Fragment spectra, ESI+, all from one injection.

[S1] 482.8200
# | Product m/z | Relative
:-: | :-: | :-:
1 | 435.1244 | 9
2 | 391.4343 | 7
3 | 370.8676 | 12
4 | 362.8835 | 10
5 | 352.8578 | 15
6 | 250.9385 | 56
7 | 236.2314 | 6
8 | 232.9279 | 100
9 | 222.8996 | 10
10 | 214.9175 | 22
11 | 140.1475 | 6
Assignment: Likely inorganic or metal-containing ion. Confidence 0.80. It comes off at 18 s.

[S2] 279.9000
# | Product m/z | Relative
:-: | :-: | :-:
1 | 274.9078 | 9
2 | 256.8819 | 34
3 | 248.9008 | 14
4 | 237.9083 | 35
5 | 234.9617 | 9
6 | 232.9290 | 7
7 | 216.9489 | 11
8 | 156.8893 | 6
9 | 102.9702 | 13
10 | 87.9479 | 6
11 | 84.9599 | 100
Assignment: Likely inorganic or metal-containing ion. Confidence 0.80. It comes off at 21 s.

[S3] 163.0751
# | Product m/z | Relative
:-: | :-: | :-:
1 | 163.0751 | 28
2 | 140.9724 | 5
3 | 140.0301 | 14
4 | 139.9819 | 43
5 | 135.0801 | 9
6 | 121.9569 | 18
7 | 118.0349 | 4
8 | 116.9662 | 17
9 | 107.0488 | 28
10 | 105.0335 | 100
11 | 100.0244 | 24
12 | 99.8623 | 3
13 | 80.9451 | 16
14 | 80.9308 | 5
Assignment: Ion formula C10H11O2+; adduct and structure open. A better scan would help confirm this. It comes off at 261 s.

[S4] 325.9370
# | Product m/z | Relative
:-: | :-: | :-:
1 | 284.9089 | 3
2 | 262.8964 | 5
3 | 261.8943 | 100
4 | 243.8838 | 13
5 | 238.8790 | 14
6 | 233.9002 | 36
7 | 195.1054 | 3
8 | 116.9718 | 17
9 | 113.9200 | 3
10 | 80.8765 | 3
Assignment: Likely inorganic or metal-containing ion. Confidence 0.80. It comes off at 469 s.

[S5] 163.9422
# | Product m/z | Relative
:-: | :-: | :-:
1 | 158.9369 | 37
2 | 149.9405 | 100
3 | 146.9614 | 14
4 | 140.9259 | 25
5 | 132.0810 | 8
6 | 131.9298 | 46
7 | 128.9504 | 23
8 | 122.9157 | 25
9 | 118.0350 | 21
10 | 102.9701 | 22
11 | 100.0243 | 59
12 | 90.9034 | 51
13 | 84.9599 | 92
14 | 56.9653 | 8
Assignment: Likely inorganic or metal-containing ion. Confidence 0.80. It comes off at 19 s.

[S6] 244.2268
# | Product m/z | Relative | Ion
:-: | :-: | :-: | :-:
1 | 244.2270 | 100 | C14H30NO2+ (precursor)
2 | 226.2157 | 5 | C14H28NO+ loss of H2O
3 | 104.0706 | 21 | C4H10NO2+ loss of C10H20
4 | 58.0655 | 16 | C3H8N+ loss of C11H22O2
5 | 57.0703 | 4 | C4H9+ loss of C10H21NO2
Assignment: Ion C14H30NO2+, likely [M+H]+ of C14H29NO2; structure open. Likely class: Carboxylic acids and derivatives. Confidence 0.80. It comes off at 264 s.
Possible structures for C14H29NO2 [M+H]+ (probability): 0.17 carboxymethyl-decyl-dimethylazanium, CCCCCCCCCC[N+](C)(C)CC(=O)[O-]; 0.03 CCCCCCCCC(C)NC(CC)C(=O)O (in silico); 0.80 not listed

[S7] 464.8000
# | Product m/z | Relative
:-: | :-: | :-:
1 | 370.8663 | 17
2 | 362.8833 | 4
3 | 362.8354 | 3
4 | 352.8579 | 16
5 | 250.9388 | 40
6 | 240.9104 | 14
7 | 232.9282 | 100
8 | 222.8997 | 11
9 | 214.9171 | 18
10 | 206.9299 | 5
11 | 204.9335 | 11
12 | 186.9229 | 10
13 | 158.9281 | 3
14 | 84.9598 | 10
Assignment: Likely inorganic or metal-containing ion. Confidence 0.80. It comes off at 17 s.

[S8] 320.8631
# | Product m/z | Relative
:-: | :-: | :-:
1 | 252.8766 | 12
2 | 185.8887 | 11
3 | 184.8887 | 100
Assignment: Likely inorganic or metal-containing ion. Confidence 0.80. It comes off at 564 s.

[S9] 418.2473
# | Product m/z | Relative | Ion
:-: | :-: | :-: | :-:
1 | 418.2477 | 70 | C26H32N3O2+ (precursor)
2 | 404.2308 | 5 | 
3 | 403.2235 | 100 | C25H29N3O2+•
4 | 400.2401 | 7 | C26H30N3O+ loss of H2O
5 | 374.7891 | 4 | 
6 | 225.1265 | 4 | C16H17O+ loss of C10H15N3O
7 | 159.0664 | 4 | 
8 | 64.9777 | 8 | 
Assignment: Tentative composition C26H32N3O2+. Confidence 0.66. It comes off at 476 s.
Possible structures for C26H31N3O2 [M+H]+ (probability): 0.10 CN(C)c1ccc(C(c2ccc(N(C)C)cc2)c2ccc(N(C)C)cc2C(=O)O)cc1; 0.90 not listed

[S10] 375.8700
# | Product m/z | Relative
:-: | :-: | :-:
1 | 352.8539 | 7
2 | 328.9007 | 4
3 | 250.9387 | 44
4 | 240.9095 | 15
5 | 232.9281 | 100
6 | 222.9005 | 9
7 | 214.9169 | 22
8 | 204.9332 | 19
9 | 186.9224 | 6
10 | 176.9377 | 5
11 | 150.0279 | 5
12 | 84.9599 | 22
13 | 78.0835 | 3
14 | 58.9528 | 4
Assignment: Likely inorganic or metal-containing ion. Confidence 0.80. It comes off at 18 s.

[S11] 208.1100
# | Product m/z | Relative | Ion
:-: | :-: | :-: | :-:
1 | 208.1081 | 100 | C10H14N3O2+ (precursor)
2 | 190.0973 | 79 | C10H12N3O+ loss of H2O
3 | 167.0811 | 25 | C8H11N2O2+ loss of C2H3N
4 | 166.0975 | 71 | C8H12N3O+ loss of C2H2O
5 | 165.1136 | 43 | 
6 | 150.0658 | 16 | C7H8N3O+ loss of C3H6O
7 | 149.0710 | 15 | C8H9N2O+ loss of C2H5NO
8 | 149.0598 | 25 | C9H9O2+ loss of CH5N3
9 | 148.0867 | 49 | C8H10N3+ loss of C2H4O2
10 | 125.0710 | 34 | C6H9N2O+ loss of C4H5NO
11 | 124.0868 | 39 | C6H10N3+ loss of C4H4O2
12 | 117.9595 | 16 | 
13 | 107.0604 | 36 | C6H7N2+ loss of C4H7NO2
14 | 84.0445 | 18 | C4H6NO+ loss of C6H8N2O
Assignment: Tentative composition C10H14N3O2+. Confidence 0.88. It comes off at 706 s.

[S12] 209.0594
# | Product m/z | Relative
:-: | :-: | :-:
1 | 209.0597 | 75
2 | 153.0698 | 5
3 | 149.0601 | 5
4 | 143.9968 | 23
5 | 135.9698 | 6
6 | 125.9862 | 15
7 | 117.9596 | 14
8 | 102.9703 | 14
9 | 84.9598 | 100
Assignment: Probably not a sample metabolite as such: calcium adduct ion, CaC8H13N2O2+. Confidence 0.55. It comes off at 308 s.

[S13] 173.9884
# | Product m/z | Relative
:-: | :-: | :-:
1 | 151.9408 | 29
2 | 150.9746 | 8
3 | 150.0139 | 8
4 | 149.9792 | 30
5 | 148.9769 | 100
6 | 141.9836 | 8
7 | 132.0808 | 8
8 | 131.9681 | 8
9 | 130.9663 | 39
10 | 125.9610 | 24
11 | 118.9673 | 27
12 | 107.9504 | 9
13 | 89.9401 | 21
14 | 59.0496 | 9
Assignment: Likely inorganic or metal-containing ion. Confidence 0.80. It comes off at 349 s.

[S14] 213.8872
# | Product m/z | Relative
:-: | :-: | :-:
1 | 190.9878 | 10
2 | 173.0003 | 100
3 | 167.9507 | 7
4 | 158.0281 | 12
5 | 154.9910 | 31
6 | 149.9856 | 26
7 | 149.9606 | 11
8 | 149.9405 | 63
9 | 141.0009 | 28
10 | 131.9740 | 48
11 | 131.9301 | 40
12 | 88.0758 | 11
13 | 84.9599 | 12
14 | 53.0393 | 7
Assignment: Likely inorganic or metal-containing ion. Confidence 0.80. It comes off at 740 s.

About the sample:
Acquired on: Q Exactive
Run type: blank
Data set: ONR Primary - Rat - fecal
Tags: ONR, Stool, metabolomics, sleep, GNPS
